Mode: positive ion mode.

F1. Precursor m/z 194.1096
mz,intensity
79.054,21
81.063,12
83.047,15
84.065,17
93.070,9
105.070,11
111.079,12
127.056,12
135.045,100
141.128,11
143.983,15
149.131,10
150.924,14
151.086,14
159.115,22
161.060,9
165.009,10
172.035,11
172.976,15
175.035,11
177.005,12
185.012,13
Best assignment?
Unassigned. Observed at 243 s.

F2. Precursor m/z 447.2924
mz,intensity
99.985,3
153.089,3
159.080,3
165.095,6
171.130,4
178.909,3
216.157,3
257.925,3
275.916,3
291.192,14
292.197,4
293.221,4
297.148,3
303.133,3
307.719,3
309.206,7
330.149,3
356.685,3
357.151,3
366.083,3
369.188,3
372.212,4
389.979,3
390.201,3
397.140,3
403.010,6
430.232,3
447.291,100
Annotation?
Tentative composition C21H44NaO8+. Another ion of the same compound would help confirm this. Observed at 235 s.

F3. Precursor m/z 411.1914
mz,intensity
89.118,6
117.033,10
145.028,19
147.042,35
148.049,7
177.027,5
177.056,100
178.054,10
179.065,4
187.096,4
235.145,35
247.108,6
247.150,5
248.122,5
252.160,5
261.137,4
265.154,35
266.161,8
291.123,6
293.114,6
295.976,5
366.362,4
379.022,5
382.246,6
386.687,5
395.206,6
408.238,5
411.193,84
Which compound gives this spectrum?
Fragments: 265.154 C14H21N2O3+, 235.145 C13H19N2O2+, 177.056 C10H9O3+, 145.028 C9H5O2+. C23H27N2O5+; most likely C23H26N2O5 as [M+H]+. No structure assigned. Class: Cinnamic acids and derivatives. Observed at 204 s.
Chance of each structure for C23H26N2O5 [M+H]+: COc1cc(C=CC(=O)NCCCCNC(=O)C=Cc2ccc(O)cc2)ccc1O (0.39); Coumaroyl feruloylputrescine, COc1cc(C=CC(=O)N(CCCCN)C(=O)C=Cc2ccc(O)cc2)ccc1O (0.05); other (0.56)

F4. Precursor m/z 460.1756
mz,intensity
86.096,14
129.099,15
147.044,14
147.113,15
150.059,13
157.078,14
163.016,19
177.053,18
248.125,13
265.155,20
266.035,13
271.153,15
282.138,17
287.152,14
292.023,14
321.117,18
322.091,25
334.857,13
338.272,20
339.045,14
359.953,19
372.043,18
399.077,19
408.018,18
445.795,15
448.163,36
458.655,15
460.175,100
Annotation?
Tentative composition C27H26NO6+. A better scan would help confirm this. Much of the strong signal is not assigned to this ion. Observed at 209 s.

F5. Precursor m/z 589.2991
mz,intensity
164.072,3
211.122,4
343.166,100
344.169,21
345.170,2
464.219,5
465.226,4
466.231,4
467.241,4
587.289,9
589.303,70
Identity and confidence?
Fragment formulas: 465.226 C28H33O6+, 343.166 C19H23N2O4+. Tentatively C=CC1=C(C)C(CC2=NC(=Cc3[nH]c(CC4NC(=O)C(C)=C4CC)c(C)c3CCC(=O)O)C(CCC(=O)O)=C2C)NC1=O (C33H40N4O6, [M+H]+). Class: Tetrapyrroles and derivatives. Observed at 221 s.
Chance of each structure for C33H40N4O6 [M+H]+: C=CC1=C(C)C(CC2=NC(=Cc3[nH]c(CC4NC(=O)C(C)=C4CC)c(C)c3CCC(=O)O)C(CCC(=O)O)=C2C)NC1=O (0.59); other (0.41)

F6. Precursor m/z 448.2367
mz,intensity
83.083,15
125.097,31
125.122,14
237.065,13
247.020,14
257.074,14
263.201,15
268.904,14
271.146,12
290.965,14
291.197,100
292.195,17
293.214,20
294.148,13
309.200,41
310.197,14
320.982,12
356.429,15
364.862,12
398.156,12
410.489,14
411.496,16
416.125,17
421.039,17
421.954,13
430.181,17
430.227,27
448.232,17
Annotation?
Losses from the precursor: H2O to 430.227. Tentative composition C21H38NO7S+. A better scan would help confirm this. Observed at 233 s.

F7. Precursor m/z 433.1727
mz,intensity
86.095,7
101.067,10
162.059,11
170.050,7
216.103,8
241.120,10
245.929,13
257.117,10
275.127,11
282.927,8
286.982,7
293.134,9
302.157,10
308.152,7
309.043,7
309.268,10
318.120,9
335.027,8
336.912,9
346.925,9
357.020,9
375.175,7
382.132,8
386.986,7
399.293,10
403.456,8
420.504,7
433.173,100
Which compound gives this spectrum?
The ion is C23H26N2NaO5+. Another ion of the same compound would help confirm this. Observed at 206 s.

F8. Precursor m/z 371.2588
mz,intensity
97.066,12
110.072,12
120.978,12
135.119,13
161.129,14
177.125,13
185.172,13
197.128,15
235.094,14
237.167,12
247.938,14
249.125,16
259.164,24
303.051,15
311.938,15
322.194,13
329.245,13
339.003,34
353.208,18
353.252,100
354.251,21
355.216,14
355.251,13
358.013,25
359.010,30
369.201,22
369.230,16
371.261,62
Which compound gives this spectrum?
Assigned ions: 329.245 C22H33O2+, 97.066 C6H9O+. Tentative composition C24H35O3+. Much of the strong signal is not assigned to this ion. Observed at 231 s.

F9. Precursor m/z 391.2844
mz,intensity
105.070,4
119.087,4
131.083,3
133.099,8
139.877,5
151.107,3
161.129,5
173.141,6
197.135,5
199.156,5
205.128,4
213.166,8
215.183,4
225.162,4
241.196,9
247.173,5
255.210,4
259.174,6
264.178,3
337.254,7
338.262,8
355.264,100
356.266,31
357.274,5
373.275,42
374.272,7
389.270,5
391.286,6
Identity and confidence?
Losses from the precursor: H2O to 373.275, 2 H2O to 355.264. Peaks explained: 373.275 C24H37O3+, 355.264 C24H35O2+, 337.254 C24H33O+, 241.196 C18H25+, 213.166 C16H21+, 105.070 C8H9+. [M+H-H2O]+ of C24H40O5; probably cholic acid, CC(CCC(=O)O)C1CCC2C3C(O)CC4CC(O)CCC4(C)C3CC(O)C12C or a near isomer. Class: Steroids and steroid derivatives. Observed at 237 s.
Chance of each structure: cholic acid, CC(CCC(=O)O)C1CCC2C3C(O)CC4CC(O)CCC4(C)C3CC(O)C12C as [M+H-H2O]+ (0.35); CC(CCC(=O)O)C1CCC2C3CCC4CC(O)CCC4(C)C34OC4CC12C as [M+H]+ (0.04); 3beta-Hydroxy-11-oxo-5beta-cholan-24-oic Acid, CC(CCC(=O)O)C1CCC2C3CCC4CC(O)CCC4(C)C3C(=O)CC12C as [M+H]+ (0.04); CC(CCC(=O)O)C1CCC2C3C(O)CC4CC(O)CCC4(C)C3C(O)CC12C as [M+H-H2O]+ (0.04); 3alpha,12alpha,15alpha-Trihydroxy-5beta-cholan-24-oic Acid, CC(CCC(=O)O)C1CC(O)C2C3CCC4CC(O)CCC4(C)C3CC(O)C12C as [M+H-H2O]+ (0.04); other (0.49)

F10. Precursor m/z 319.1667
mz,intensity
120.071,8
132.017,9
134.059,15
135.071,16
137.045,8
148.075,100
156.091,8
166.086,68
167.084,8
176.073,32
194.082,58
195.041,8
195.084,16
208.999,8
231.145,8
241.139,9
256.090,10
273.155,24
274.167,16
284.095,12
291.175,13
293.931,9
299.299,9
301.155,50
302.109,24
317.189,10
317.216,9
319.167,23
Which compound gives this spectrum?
Losses from the precursor: H2O to 301.155. C17H23N2O4+; most likely C17H22N2O4 as [M+H]+. No structure assigned. A better scan would help confirm this. Observed at 198 s.
Chance of each structure for C17H22N2O4 [M+H]+: CCc1c(Cc2[nH]c(C(=O)O)c(C)c2CC)[nH]c(C(=O)O)c1C (0.16); other (0.84)

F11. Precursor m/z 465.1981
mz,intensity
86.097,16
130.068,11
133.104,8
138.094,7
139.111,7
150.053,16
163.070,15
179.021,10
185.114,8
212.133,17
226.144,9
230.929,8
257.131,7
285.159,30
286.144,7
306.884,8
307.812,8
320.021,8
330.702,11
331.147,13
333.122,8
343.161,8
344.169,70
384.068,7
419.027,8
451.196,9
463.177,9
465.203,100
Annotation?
Tentative composition C24H30N2NaO6+. Another ion of the same compound would help confirm this. Observed at 200 s.

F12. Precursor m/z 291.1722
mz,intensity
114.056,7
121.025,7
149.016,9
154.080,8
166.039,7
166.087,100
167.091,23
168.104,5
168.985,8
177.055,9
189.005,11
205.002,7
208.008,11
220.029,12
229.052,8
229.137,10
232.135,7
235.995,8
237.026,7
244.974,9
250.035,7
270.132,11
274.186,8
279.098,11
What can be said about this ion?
C16H23N2O3+; most likely C16H22N2O3 as [M+H]+. No structure assigned. A better scan would help confirm this. Observed at 211 s.

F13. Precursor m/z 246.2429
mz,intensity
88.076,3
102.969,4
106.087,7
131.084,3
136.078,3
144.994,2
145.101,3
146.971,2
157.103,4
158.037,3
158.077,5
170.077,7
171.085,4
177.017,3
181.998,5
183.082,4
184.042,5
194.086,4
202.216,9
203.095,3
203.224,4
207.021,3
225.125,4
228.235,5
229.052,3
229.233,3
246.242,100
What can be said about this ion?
Assigned ions: 202.216 C12H28NO+, 106.087 C4H12NO2+, 88.076 C4H10NO+. Tentative composition C14H32NO2+. Observed at 236 s.

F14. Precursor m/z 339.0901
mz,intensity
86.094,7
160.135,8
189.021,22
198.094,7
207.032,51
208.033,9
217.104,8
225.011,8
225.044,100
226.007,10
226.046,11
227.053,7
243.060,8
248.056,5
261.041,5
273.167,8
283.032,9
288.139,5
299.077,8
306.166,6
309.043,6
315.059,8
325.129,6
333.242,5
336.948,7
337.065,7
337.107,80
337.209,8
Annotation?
Reads as siloxane background ion. Observed at 197 s.

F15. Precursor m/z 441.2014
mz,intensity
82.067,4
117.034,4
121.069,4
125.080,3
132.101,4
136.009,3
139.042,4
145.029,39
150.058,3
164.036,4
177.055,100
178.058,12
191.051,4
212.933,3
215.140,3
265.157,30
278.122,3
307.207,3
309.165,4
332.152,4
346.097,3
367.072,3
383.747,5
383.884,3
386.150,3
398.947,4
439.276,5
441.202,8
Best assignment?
[M+H]+ of C24H28N2O6; probably Diferuloyl putrescine, COc1cc(C=CC(=O)NCCCCNC(=O)C=Cc2ccc(O)c(OC)c2)ccc1O or a near isomer. Class: Cinnamic acids and derivatives. Observed at 204 s.
Chance of each structure for C24H28N2O6 [M+H]+: Diferuloyl putrescine, COc1cc(C=CC(=O)NCCCCNC(=O)C=Cc2ccc(O)c(OC)c2)ccc1O (0.45); COc1ccc(C=CC(=O)NCCCCNC(=O)C=Cc2ccc(OC)c(O)c2)cc1O (0.13); COc1cc(C=CC(=O)NCCCCNC(=O)C=Cc2cccc(O)c2OC)ccc1O (0.04); other (0.38)

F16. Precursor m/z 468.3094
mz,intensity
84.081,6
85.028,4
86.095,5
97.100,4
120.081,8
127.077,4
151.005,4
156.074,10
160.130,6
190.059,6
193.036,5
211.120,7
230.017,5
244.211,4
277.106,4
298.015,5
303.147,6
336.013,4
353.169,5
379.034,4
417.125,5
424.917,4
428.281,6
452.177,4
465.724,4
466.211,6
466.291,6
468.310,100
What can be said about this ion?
Tentative composition C29H42NO4+. A better scan would help confirm this. Observed at 215 s.

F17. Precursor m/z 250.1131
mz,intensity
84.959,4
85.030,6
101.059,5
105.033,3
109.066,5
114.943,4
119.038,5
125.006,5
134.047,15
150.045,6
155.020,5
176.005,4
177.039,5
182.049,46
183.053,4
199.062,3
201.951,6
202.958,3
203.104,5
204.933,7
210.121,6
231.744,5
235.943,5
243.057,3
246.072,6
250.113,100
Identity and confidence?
Losses from the precursor: C5H8 to 182.049. Tentatively N-(3-methylbut-2-enyl)-2-methylsulfanyl-7H-purin-6-amine, CSc1nc(NCC=C(C)C)c2[nH]cnc2n1 (C11H15N5S, [M+H]+). A better scan would help confirm this. Observed at 232 s.
Chance of each structure for C11H15N5S [M+H]+: N-(3-methylbut-2-enyl)-2-methylsulfanyl-7H-purin-6-amine, CSc1nc(NCC=C(C)C)c2[nH]cnc2n1 (0.56); other (0.44)

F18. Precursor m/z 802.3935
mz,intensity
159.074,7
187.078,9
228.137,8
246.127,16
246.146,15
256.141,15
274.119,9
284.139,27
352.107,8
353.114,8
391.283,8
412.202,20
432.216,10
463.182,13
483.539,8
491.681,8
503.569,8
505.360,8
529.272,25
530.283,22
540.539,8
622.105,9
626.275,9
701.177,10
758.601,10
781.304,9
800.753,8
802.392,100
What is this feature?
C40H52N9O9+; most likely C40H51N9O9 as [M+H]+. No structure assigned. A better scan would help confirm this. Observed at 211 s.
Chance of each structure for C40H51N9O9 [M+H]+: CC(C)C(NC(=O)C(CCC(N)=O)NC(=O)C(Cc1c[nH]c2ccccc12)NC(=O)C1CCCN1C(=O)C(Cc1c[nH]c2ccccc12)NC(=O)C(N)CO)C(=O)O (in silico) (0.14); other (0.86)

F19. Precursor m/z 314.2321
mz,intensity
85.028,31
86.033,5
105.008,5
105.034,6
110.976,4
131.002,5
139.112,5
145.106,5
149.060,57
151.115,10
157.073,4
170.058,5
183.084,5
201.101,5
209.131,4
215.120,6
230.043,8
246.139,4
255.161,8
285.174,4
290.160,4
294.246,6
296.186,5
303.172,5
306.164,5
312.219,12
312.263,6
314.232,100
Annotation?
The ion is C17H32NO4+. A better scan would help confirm this. Observed at 241 s.

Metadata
Species: Homo sapiens
Mass spectrometer: impact
Sample metadata: clinical group: healthy; time: day 6; extract: ethanol-water (9:1); method: C18 reverse phase, ESI positive, Maxis Impact HD; material: feces
Title: Malawi Legume Study
